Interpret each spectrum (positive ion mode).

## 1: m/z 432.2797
- large (over 10%): 133.0858 [C6H13O3+] / 89.0601 [C4H9O2+] / 415.2531 [C18H39O10+ (loss of NH3)] / 177.1120 [C8H17O4+]
- small (up to 10%): 221.1379 [C10H21O5+] / 371.2268 [C16H35O9+ (loss of C2H7NO)] / 87.0444 [C4H7O2+]
Likely Nonaethylene glycol, OCCOCCOCCOCCOCCOCCOCCOCCOCCO (C18H38O10, [M+NH4]+). Likely class: Organooxygen compounds. Estimated probability 0.88. tR 233 s.
Candidates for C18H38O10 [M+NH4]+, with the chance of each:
  Nonaethylene glycol, OCCOCCOCCOCCOCCOCCOCCOCCOCCO, p=0.88
  something else, p=0.12

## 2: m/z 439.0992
- large (over 10%): 107.0494 [C7H7O+] / 277.0466 [C15H10NaO4+ (loss of C6H10O5)] / 439.0999 [precursor] / 108.0527 / 283.0879 / 325.0961 / 301.0977 / 273.1025 / 319.1061 / 367.1072 / 281.0816 [C17H13O4+ (loss of C4H7NaO5)] / 271.0946 [C14H16NaO4+ (loss of C7H4O5)] / 147.0441 [C9H7O2+] / 253.0867 [C16H13O3+ (loss of C5H7NaO6)] / 297.1032
- small (up to 10%): 355.1088 / 295.0972 [C18H15O4+ (loss of C3H5NaO5)] / 255.0916
The ion is C21H20NaO9+. This scan alone may not settle the call. Estimated probability 0.98. tR 234 s.

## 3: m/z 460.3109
- large (over 10%): 133.0858 [C6H13O3+] / 89.0601 [C4H9O2+] / 415.2533 [C18H39O10+ (loss of C2H7N)] / 177.1118 [C8H17O4+] / 460.3115 [precursor]
- small (up to 10%): 221.1365 / 87.0446 [C4H7O2+]
[M+NH4]+ of C20H42O10; best candidate, uncertain: PEG-10EO, CCOCCOCCOCCOCCOCCOCCOCCOCCOCCO. Likely class: Organooxygen compounds. Estimated probability 0.54. tR 235 s.
Candidates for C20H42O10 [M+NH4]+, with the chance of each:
  PEG-10EO, CCOCCOCCOCCOCCOCCOCCOCCOCCOCCO, p=0.54
  something else, p=0.46

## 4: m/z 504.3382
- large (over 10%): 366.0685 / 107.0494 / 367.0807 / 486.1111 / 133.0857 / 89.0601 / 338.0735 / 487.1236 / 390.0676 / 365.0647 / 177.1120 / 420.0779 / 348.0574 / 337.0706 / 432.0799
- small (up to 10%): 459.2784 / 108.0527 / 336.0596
The ion is C22H50NO11+. This scan alone may not settle the call. Some main peaks are unassigned, so the spectrum may be mixed. tR 242 s.

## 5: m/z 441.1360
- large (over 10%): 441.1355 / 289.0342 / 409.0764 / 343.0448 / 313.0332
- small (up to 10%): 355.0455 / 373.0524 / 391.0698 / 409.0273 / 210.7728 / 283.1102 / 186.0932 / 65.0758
The ion is C18H26NaO11+. Another ion of the same compound would help confirm this. tR 250 s.

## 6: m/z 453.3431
- large (over 10%): 453.3430 [precursor] / 435.3326 [C24H43N4O3+ (loss of H2O)] / 322.2484 [C18H32N3O2+ (loss of C6H13NO2)]
- small (up to 10%): 209.1646 [C12H21N2O+] / 114.0916 [C6H12NO+] / 340.2590 [C18H34N3O3+ (loss of C6H11NO)] / 228.1593 [C12H22NO3+] / 226.1912 [C12H24N3O+]
[M+H]+ of C24H44N4O4; best candidate, uncertain: O=C1CCCCCNC(=O)CCCCCNC(=O)CCCCCNC(=O)CCCCCN1. Likely class: Lactams. Estimated probability 0.64. tR 259 s.
Candidates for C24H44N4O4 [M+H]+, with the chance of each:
  O=C1CCCCCNC(=O)CCCCCNC(=O)CCCCCNC(=O)CCCCCN1, p=0.64
  something else, p=0.36

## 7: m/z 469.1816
- large (over 10%): 307.1283 [C15H19N2O5+ (loss of C6H10O5)] / 325.1390 [C15H21N2O6+ (loss of C6H8O4)] / 191.0813 [C10H11N2O2+] / 415.1493 [C21H23N2O7+ (loss of 3 H2O)] / 433.1598 [C21H25N2O8+ (loss of 2 H2O)] / 451.1707 [C21H27N2O9+ (loss of H2O)] / 289.1178 [C15H17N2O4+ (loss of C6H12O6)] / 331.1281 [C17H19N2O5+ (loss of C4H10O5)] / 349.1382 [C17H21N2O6+ (loss of C4H8O4)] / 397.1392 [C21H21N2O6+ (loss of H8O4)] / 81.0340 [C5H5O+]
- small (up to 10%): 389.1691 [C20H25N2O6+ (loss of CH4O4)] / 109.0287 [C6H5O2+] / 99.0443 [C5H7O2+] / 83.0496 [C5H7O+] / 371.1589 [C20H23N2O5+ (loss of CH6O5)]
Ion formula probably C21H29N2O10+. Estimated probability 0.85. tR 267 s.

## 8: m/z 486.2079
- large (over 10%): 325.1391 [C15H21N2O6+ (loss of C6H11NO4)] / 307.1285 [C15H19N2O5+ (loss of C6H13NO5)] / 433.1609 [C21H25N2O8+ (loss of 2 H2O + NH3)] / 451.1707 [C21H27N2O9+ (loss of H2O + NH3)] / 191.0811 [C10H11N2O2+] / 415.1496 [C21H23N2O7+ (loss of H9NO3)] / 349.1394 [C17H21N2O6+ (loss of C4H11NO4)] / 331.1286 / 289.1179 [C15H17N2O4+ (loss of C6H15NO6)] / 397.1387 [C21H21N2O6+ (loss of H11NO4)] / 389.1708 [C20H25N2O6+ (loss of CH7NO4)]
- small (up to 10%): 83.0495 [C5H7O+] / 81.0338 [C5H5O+] / 109.0283 [C6H5O2+] / 371.1589 [C20H23N2O5+ (loss of CH9NO5)]
C21H32N3O10+; most likely C21H28N2O10 as [M+NH4]+. No structure assigned. Estimated probability 0.72. tR 267 s.

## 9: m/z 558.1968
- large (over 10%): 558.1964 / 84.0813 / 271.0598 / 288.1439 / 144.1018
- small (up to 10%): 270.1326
Tentative formulas, best first: C28H32NO11+ (79% of fragment height). Under C28H32NO11+: main product ions: 288.1439 C13H22NO6+, 271.0598 C15H11O5+, 270.1326 C13H20NO5+, 144.1018 C7H14NO2+, 84.0813 C5H10N+. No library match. tR 269 s.

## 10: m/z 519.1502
- large (over 10%): 107.0494 [C7H7O+] / 367.0806 [C20H15O7+ (loss of C5H12O5)] / 271.0598 [C15H11O5+] / 255.0653 [C15H11O4+] / 349.0702 / 487.1242 [C24H23O11+ (loss of CH4O)]
- small (up to 10%): 327.0521 / 261.0397 [C13H9O6+] / 391.0800 [C22H15O7+ (loss of C3H12O5)] / 337.6884 / 337.7274 / 433.0949 / 82.8961 / 337.7784 / 403.0831
Ion formula probably C25H27O12+. This scan alone may not settle the call. Estimated probability 0.62. tR 271 s.

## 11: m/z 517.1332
- large (over 10%): 365.0651 [C20H13O7+ (loss of C5H12O5)] / 485.1073 [C24H21O11+ (loss of CH4O)] / 337.0702 [C19H13O6+ (loss of C6H12O6)] / 107.0494 [C7H7O+] / 389.0649 [C22H13O7+ (loss of C3H12O5)] / 419.0756 [C23H15O8+ (loss of C2H10O4)]
- small (up to 10%): 347.0548 / 431.0756 [C24H15O8+ (loss of CH10O4)] / 335.0539 [C19H11O6+ (loss of C6H14O6)] / 319.0594 [C19H11O5+ (loss of C6H14O7)] / 467.0973 [C24H19O10+ (loss of CH6O2)]
C25H25O12+; most likely C25H24O12 as [M+H]+. No structure assigned. Estimated probability 0.74. tR 275 s.

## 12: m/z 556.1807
- large (over 10%): 556.1807 [precursor] / 84.0812 [C5H10N+] / 144.1017 [C7H14NO2+] / 288.1436 [C13H22NO6+]
- small (up to 10%): 270.1334 [C13H20NO5+] / 269.0439 [C15H9O5+]
Ion formula probably C28H30NO11+. Another ion of the same compound would help confirm this. Estimated probability 0.57. tR 275 s.

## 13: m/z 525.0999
- large (over 10%): 481.1100 [C23H22NaO10+ (loss of CO2)] / 277.0469 [C15H10NaO4+] / 525.0999 [precursor] / 439.0996 [C21H20NaO9+ (loss of C3H2O3)]
Likely Malonyldaidzin, O=C(O)CC(=O)OCC1OC(Oc2ccc3c(=O)c(-c4ccc(O)cc4)coc3c2)C(O)C(O)C1O or a close isomer (C24H22O12, [M+Na]+). Estimated probability 0.83. tR 278 s.
Candidates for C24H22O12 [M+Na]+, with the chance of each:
  Malonyldaidzin, O=C(O)CC(=O)OCC1OC(Oc2ccc3c(=O)c(-c4ccc(O)cc4)coc3c2)C(O)C(O)C1O, p=0.27
  O=C(O)CC(=O)OCC1OC(Oc2cc(O)c3c(=O)cc(-c4ccccc4)oc3c2)C(O)C(O)C1O, p=0.14
  O=C(O)CC(=O)OCC1OC(Oc2cc(O)c3c(=O)c(-c4ccccc4)coc3c2)C(O)C(O)C1O, p=0.05
  O=C(O)CC(=O)OCC1OC(Oc2cccc3c(=O)c(-c4ccc(O)cc4)coc23)C(O)C(O)C1O, p=0.04
  something else, p=0.50

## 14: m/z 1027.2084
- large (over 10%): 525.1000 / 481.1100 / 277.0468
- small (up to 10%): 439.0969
Ion formula probably C48H44NaO24+. Some main peaks are unassigned, so the spectrum may be mixed. tR 280 s.

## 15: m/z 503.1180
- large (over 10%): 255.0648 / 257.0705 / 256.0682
Likely Malonyldaidzin, O=C(O)CC(=O)OCC1OC(Oc2ccc3c(=O)c(-c4ccc(O)cc4)coc3c2)C(O)C(O)C1O or a close isomer (C24H22O12, [M+H]+). Some main peaks are unassigned, so the spectrum may be mixed. tR 281 s.

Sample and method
Study organism: Viridiplantae
Acquired on: Orbitrap Fusion
Study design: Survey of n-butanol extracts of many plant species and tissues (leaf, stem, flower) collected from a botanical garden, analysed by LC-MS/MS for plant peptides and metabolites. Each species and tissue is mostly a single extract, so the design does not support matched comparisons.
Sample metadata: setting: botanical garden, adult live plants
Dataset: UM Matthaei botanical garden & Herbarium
